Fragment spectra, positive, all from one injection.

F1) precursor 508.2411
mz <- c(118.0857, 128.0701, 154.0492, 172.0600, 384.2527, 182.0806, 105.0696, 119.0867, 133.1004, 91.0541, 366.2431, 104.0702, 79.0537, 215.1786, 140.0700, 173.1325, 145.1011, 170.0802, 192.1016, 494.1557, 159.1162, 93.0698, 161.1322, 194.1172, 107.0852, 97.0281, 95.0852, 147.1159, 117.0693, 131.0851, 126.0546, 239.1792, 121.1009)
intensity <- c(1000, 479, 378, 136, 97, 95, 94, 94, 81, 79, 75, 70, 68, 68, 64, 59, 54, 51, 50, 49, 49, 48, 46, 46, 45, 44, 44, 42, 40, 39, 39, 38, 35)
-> By mass alone: 173.1325 C13H17+, 145.1011 C11H13+, 133.1004 C10H13+, 118.0857 C5H12NO2+, 105.0696 C8H9+, 104.0702 C4H10NO2+, 91.0541 C7H7+, 79.0537 C6H7+. Observed at 15.6 min.

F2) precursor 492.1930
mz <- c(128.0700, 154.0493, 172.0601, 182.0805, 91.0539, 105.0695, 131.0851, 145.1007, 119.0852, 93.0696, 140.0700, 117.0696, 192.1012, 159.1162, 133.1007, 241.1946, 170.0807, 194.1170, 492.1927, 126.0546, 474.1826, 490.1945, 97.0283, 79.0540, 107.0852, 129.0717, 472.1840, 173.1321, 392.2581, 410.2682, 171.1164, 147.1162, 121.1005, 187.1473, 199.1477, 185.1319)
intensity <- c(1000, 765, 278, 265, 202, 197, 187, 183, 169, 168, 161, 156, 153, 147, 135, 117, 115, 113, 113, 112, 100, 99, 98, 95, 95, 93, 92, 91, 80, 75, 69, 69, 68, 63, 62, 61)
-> Ranked ion formulas (unconfirmed): C28H31NO5P+, score 0.08. By mass alone: 173.1321 C13H17+, 171.1164 C13H15+, 159.1162 C12H15+, 147.1162 C11H15+, 145.1007 C11H13+, 133.1007 C10H13+, 131.0851 C10H11+, 126.0546 C6H8NO2+, 121.1005 C9H13+, 119.0852 C9H11+, 117.0696 C9H9+, 107.0852 C8H11+, 105.0695 C8H9+, 97.0283 C5H5O2+, 93.0696 C7H9+, 91.0539 C7H7+, 79.0540 C6H7+. Observed at 15.7 min.

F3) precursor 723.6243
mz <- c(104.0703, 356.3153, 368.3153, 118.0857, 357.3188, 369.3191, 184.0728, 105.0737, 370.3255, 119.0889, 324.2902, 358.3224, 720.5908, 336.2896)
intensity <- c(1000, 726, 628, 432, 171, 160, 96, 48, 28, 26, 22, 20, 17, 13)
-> By mass alone: 118.0857 C5H12NO2+, 104.0703 C4H10NO2+. Observed at 15.7 min.

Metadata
Source: Melophlus (sponge)
Setting: Guam
Material: frozen sponge tissue
Method: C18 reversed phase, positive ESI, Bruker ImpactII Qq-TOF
Extract: dichloromethane-methanol (1:1)
Data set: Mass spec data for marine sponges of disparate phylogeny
